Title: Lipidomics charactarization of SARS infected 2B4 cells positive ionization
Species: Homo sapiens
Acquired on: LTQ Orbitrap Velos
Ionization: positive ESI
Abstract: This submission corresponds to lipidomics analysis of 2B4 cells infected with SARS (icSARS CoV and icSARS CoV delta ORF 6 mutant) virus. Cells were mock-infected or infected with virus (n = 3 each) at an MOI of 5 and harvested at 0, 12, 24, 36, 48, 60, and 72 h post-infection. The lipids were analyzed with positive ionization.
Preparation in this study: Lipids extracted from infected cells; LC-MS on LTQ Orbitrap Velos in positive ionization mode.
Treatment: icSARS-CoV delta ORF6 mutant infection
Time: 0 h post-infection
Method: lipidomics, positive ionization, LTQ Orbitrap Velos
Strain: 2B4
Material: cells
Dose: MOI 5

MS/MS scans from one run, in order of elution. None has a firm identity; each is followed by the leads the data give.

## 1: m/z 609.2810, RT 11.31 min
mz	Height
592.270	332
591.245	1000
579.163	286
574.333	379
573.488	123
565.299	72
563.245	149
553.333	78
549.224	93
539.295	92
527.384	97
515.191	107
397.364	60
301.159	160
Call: Tentative composition C36H42NaO7+. Another ion of the same compound would help confirm this.

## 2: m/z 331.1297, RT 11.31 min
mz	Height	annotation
331.130	1000	C15H24O6P+ (precursor)
275.068	242	C11H16O6P+
231.078	215	C10H16O4P+
227.047	71	C10H12O4P+
175.015	799	C6H8O4P+
101.060	84	C5H9O2+
Call: Tentative composition C15H24O6P+. (p = 0.50).
Ranked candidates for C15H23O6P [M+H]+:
CCCCOP(=O)(OCC1(CO)COC1)Oc1ccccc1 (in silico), p=0.15
not listed, p=0.85

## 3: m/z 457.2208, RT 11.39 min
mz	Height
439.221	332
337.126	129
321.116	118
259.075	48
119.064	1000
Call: Tentative composition C26H33O7+. Another ion of the same compound would help confirm this. Some main peaks are unassigned, so the spectrum may be mixed.

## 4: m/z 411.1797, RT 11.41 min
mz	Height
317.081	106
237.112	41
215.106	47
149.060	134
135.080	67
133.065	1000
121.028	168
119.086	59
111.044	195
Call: Tentative formulas, best first: C24H27O6+, score 0.87. Under C24H27O6+: fragment formulas: 237.112 C13H17O4+, 215.106 C14H15O2+, 149.060 C9H9O2+, 135.080 C9H11O+, 133.065 C9H9O+, 121.028 C7H5O2+, 119.086 C9H11+, 111.044 C6H7O2+.

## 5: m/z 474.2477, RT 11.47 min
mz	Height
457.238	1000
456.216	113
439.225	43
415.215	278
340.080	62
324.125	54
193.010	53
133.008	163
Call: Tentative composition C26H36NO7+. A better scan would help confirm this. Some main peaks are unassigned, so the spectrum may be mixed.

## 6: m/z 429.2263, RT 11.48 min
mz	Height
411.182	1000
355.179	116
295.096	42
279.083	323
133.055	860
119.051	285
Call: Tentative composition C25H33O6+. A better scan would help confirm this. Some main peaks are unassigned, so the spectrum may be mixed.

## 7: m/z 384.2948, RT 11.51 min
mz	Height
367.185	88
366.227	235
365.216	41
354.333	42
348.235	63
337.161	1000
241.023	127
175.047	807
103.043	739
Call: Composition C18H42NO7+; not identified further. A better scan would help confirm this. Some main peaks are unassigned, so the spectrum may be mixed.

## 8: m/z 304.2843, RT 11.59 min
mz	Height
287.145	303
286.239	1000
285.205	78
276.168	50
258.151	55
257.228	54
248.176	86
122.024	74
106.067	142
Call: Composition C17H38NO3+; not identified further. A better scan would help confirm this. Some main peaks are unassigned, so the spectrum may be mixed.

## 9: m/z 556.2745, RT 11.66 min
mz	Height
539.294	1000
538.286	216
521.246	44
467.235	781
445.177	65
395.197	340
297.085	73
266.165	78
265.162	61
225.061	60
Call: Tentative composition C27H42NO11+. A better scan would help confirm this. Some main peaks are unassigned, so the spectrum may be mixed.

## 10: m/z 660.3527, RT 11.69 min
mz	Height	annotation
643.331	150
642.412	53
625.256	274
493.258	1000	C30H37O6+
475.254	112	C26H37NO7+•
173.024	337
Call: Likely CC(C)(c1ccc(OCC(O)CO)cc1)c1ccc(OCC(O)COc2ccc(C(C)(C)c3ccc(OCC4CO4)cc3)cc2)cc1 (C39H46O8, [M+NH4]+). A better scan would help confirm this. (p = 0.72).
Ranked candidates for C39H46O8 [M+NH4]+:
CC(C)(c1ccc(OCC(O)CO)cc1)c1ccc(OCC(O)COc2ccc(C(C)(C)c3ccc(OCC4CO4)cc3)cc2)cc1, p=0.72
not listed, p=0.28

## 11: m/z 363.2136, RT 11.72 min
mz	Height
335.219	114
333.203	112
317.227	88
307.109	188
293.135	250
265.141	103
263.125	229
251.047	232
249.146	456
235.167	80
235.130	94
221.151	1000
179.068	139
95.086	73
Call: Neutral losses: CO to 335.219, CH2O to 333.203. Small ions: 95.086 C7H11+.

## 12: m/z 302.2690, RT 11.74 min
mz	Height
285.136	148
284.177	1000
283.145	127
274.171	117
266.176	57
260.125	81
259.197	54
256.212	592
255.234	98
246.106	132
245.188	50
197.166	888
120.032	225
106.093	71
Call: Composition C17H36NO3+; not identified further. A better scan would help confirm this. Some main peaks are unassigned, so the spectrum may be mixed.

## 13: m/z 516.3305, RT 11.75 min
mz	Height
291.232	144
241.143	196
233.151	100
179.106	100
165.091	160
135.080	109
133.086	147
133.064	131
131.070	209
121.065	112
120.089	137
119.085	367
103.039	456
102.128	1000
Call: Tentative formulas, best first: C30H46NO6+, score 0.77. Under C30H46NO6+: fragments: 291.232 C19H31O2+, 241.143 C13H21O4+, 179.106 C11H15O2+, 165.091 C10H13O2+, 135.080 C9H11O+, 133.064 C9H9O+, 131.070 C6H11O3+, 121.065 C8H9O+, 119.085 C9H11+, 103.039 C4H7O3+, 102.128 C6H16N+.

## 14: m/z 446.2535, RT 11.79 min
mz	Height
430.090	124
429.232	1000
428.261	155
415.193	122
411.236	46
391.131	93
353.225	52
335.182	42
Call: Tentative composition C25H36NO6+. A better scan would help confirm this.

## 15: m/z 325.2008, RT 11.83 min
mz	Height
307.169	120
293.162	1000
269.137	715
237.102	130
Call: Tentative composition C18H29O5+. A better scan would help confirm this. Some main peaks are unassigned, so the spectrum may be mixed.

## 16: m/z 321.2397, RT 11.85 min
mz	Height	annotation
321.240	1000	C18H34NaO3+ (precursor)
303.230	103	C18H32NaO2+
303.138	52
291.229	48	C17H32NaO2+
251.161	818	C13H24NaO3+
233.151	104	C13H22NaO2+
221.151	412	C12H22NaO2+
189.091	41
161.096	95
151.073	246	C7H12NaO2+
149.060	35
145.065	113
133.065	103
111.044	115	C6H7O2+
Call: Tentative composition C18H34NaO3+. This spectrum alone may not be enough to confirm it. (p = 0.65)

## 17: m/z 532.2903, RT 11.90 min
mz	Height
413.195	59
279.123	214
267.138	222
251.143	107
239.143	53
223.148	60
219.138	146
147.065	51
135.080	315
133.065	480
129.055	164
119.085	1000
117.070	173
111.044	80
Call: Tentative formulas, best first: C29H42NO8+, score 0.79. The first would be C29H38O8 as [M+NH4]+. Under C29H42NO8+: peaks explained: 413.195 C24H29O6+, 279.123 C15H19O5+, 267.138 C18H19O2+, 251.143 C18H19O+, 239.143 C17H19O+, 223.148 C17H19+, 219.138 C14H19O2+, 147.065 C6H11O4+, 135.080 C9H11O+, 133.065 C9H9O+, 129.055 C6H9O3+, 119.085 C9H11+, 117.070 C9H9+, 111.044 C6H7O2+.

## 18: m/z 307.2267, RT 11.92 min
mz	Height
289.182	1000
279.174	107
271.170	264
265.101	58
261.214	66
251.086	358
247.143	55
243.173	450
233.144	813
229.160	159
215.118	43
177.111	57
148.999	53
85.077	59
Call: Composition C19H31O3+; not identified further. A better scan would help confirm this. Some main peaks are unassigned, so the spectrum may be mixed.

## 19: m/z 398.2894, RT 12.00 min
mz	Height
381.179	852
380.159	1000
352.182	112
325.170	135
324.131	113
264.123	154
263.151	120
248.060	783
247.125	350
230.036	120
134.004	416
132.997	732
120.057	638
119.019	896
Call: Tentative composition C22H40NO5+. A better scan would help confirm this. Some main peaks are unassigned, so the spectrum may be mixed.

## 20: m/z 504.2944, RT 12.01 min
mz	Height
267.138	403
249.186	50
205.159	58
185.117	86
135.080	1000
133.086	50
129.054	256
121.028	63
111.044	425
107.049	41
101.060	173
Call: Tentative formulas, best first: C28H42NO7+, score 0.80. Under C28H42NO7+: peaks explained: 267.138 C18H19O2+, 249.186 C16H25O2+, 205.159 C14H21O+, 185.117 C10H17O3+, 135.080 C9H11O+, 129.054 C6H9O3+, 121.028 C7H5O2+, 111.044 C6H7O2+, 107.049 C7H7O+, 101.060 C5H9O2+.

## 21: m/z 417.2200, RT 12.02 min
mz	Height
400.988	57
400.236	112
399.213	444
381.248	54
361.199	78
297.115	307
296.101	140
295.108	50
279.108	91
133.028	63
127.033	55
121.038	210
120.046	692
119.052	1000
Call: Tentative composition C23H33N2O3S+. Some main peaks are unassigned, so the spectrum may be mixed.

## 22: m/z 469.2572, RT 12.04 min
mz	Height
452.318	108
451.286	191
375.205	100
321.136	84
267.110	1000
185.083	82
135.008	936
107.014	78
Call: Tentative composition C28H37O6+. A better scan would help confirm this. Some main peaks are unassigned, so the spectrum may be mixed.

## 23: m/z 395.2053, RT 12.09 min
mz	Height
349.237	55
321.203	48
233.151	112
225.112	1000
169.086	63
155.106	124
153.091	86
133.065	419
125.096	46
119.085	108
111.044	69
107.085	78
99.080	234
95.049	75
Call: Tentative formulas, best first: C21H31O7+, score 0.53. The first would be C21H30O7 as [M+H]+. Under C21H31O7+: main product ions: 225.112 C12H17O4+, 169.086 C9H13O3+, 155.106 C9H15O2+, 153.091 C9H13O2+, 133.065 C9H9O+, 125.096 C8H13O+, 119.085 C9H11+, 111.044 C6H7O2+, 107.085 C8H11+, 99.080 C6H11O+, 95.049 C6H7O+.

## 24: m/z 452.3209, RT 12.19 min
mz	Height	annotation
317.196	509
273.169	40
261.133	150
255.159	289
217.107	342	C10H17O5+
173.081	118	C8H13O4+
163.133	1000	C8H19O3+ (*OCCOCCOCCCC)
157.086	171	C8H13O3+
155.070	634	C8H11O3+
145.122	662	C8H17O2+ (*CCOCCOCCCC)
111.044	59	C6H7O2+
107.070	122	C4H11O3+
101.096	46	C6H13O+ (*CCOCCCC)
Call: Likely Bis[2-(2-butoxyethoxy)ethyl] hexandioate, CCCCOCCOCCOC(=O)CCCCC(=O)OCCOCCOCCCC (C22H42O8, [M+NH4]+). (p = 0.72).
Ranked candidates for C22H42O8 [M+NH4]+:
Bis[2-(2-butoxyethoxy)ethyl] hexandioate, CCCCOCCOCCOC(=O)CCCCC(=O)OCCOCCOCCCC, p=0.72
bis[2-[2-(2-methylpropoxy)ethoxy]ethyl] hexanedioate, CC(C)COCCOCCOC(=O)CCCCC(=O)OCCOCCOCC(C)C, p=0.07
bis[2-(2-butoxyethoxy)ethyl] 3-methylpentanedioate, CCCCOCCOCCOC(=O)CC(C)CC(=O)OCCOCCOCCCC, p=0.03
not listed, p=0.18

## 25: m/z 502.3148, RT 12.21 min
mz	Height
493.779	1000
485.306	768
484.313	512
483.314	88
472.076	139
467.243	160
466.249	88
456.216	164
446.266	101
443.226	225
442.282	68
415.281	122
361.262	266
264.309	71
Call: Tentative composition C29H44NO6+. A better scan would help confirm this. Some main peaks are unassigned, so the spectrum may be mixed.

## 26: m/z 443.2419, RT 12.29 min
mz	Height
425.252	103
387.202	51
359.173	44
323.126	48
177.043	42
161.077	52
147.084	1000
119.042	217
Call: Tentative composition C26H35O6+. Some main peaks are unassigned, so the spectrum may be mixed.

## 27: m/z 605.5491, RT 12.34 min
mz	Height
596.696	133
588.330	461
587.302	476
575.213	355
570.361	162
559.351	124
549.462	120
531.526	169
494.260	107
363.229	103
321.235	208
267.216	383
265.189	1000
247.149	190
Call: Composition C39H73O4+; not identified further. A better scan would help confirm this. Some main peaks are unassigned, so the spectrum may be mixed.

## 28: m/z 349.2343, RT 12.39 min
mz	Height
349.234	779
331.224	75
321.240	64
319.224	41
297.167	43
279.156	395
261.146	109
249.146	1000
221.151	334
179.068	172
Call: Tentative formulas, best first: C19H34NaO4+, score 0.29.

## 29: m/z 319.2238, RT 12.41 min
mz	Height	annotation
319.224	278	C18H32NaO3+ (precursor)
291.229	46	C17H32NaO2+
249.146	370	C13H22NaO3+
221.151	1000	C12H22NaO2+
179.068	63	C8H12NaO3+
Call: C18H32NaO3+; most likely C18H32O3 as [M+Na]+. No structure assigned. A better scan would help confirm this. (p = 0.77)
